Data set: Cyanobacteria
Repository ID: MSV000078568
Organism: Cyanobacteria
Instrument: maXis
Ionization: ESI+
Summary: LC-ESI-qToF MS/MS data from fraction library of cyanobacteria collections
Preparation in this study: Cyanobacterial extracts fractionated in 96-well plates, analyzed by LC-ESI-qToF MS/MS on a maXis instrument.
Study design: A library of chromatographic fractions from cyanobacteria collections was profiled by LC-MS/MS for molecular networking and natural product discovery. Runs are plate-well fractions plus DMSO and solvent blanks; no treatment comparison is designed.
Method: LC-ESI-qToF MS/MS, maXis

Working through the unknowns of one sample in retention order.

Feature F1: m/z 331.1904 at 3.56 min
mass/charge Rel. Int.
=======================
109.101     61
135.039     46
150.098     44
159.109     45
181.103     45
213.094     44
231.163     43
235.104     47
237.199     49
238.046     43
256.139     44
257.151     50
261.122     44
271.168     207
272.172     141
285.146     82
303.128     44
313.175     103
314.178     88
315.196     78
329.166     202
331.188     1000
Best ion formula, uncertain: C20H27O4+. This scan alone may not settle the call.

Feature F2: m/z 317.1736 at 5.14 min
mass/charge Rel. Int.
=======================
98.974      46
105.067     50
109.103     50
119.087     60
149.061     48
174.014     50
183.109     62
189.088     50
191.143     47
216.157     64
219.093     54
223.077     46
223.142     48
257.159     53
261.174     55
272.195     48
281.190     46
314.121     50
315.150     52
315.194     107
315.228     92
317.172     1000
Composition C17H26NaO4+; not identified further. Another ion of the same compound would help confirm this.

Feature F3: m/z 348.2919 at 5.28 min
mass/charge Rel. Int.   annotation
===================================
133.101     37          C10H13+
145.099     26
147.118     34          C11H15+
153.127     36          C10H17O+ (C12H21NO lost)
159.120     27
173.130     34          C13H17+ (C9H21NO2 lost)
177.158     29
187.147     77          C14H19+ (C8H19NO2 lost)
203.180     40          C15H23+ (C7H15NO2 lost)
206.154     25          C13H20NO+ (C9H18O lost)
213.162     31
215.179     25          C16H23+ (C6H15NO2 lost)
227.186     26
229.196     36          C17H25+ (C5H13NO2 lost)
269.223     29          C20H29+ (C2H9NO2 lost)
271.241     76          C20H31+ (C2H7NO2 lost)
289.255     37          C20H33O+ (C2H5NO lost)
321.202     25
330.277     86          C22H36NO+ (H2O lost)
346.207     97
346.274     190
348.291     1000        C22H38NO2+ precursor
Best ion formula, uncertain: C22H38NO2+.

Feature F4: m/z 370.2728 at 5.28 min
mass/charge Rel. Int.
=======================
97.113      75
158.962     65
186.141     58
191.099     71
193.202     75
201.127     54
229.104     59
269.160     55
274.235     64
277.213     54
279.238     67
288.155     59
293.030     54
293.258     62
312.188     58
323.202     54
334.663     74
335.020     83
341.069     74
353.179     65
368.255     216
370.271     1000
Best ion formula, uncertain: C22H37NNaO2+. Another ion of the same compound would help confirm this.

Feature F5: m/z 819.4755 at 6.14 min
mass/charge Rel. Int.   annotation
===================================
145.097     63
146.983     109
153.092     70          C9H13O2+
173.104     63
188.079     63
221.052     63
289.138     67
321.143     147
330.177     69
374.905     75
400.265     62
403.158     63
405.074     67
413.287     71
421.231     1000
421.290     94
422.235     303
423.231     71
427.257     71
439.254     63
474.567     101
505.287     65
Best ion formula, uncertain: C36H78NaO14P2+. This scan alone may not settle the call.

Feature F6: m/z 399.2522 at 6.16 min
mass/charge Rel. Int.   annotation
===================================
101.102     98
161.051     74
167.137     69
199.073     1000
200.077     68
201.082     69
225.046     75
227.099     71
243.099     141         C8H20O6P+ (C10H20O lost)
258.082     91
273.227     69
299.160     974         C12H28O6P+ (C6H12O lost)
300.165     388
301.005     69
322.094     69
337.234     69
360.249     72
380.297     69
396.285     87
397.259     72
397.293     219
399.249     860         C18H40O7P+ precursor
Likely formula C18H39O7P ([M+H]+, ion C18H40O7P+). Likely class: Organic phosphoric acids and derivatives.
Ranked candidates for C18H39O7P [M+H]+: Tri(butoxyethyl)phosphate, CCCCOC(C)OP(=O)(OC(C)OCCCC)OC(C)OCCCC, p=54% | tris[1-(2-methylpropoxy)ethyl] phosphate, CC(C)COC(C)OP(=O)(OC(C)OCC(C)C)OC(C)OCC(C)C, p=7% | not listed, p=39%

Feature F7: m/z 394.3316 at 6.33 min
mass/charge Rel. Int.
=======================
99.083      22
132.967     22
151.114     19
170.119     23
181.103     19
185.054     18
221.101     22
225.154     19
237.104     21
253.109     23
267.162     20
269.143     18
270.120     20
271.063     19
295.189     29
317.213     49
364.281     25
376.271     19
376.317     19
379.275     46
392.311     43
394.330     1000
Best ion formula, uncertain: C22H45NNaO3+. Another ion of the same compound would help confirm this.

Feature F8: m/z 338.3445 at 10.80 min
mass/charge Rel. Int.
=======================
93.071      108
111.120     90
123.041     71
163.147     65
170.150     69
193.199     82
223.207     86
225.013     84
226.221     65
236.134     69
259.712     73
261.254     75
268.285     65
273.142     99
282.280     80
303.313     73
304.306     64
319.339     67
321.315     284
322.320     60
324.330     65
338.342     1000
Best ion formula, uncertain: C22H44NO+. This scan alone may not settle the call.
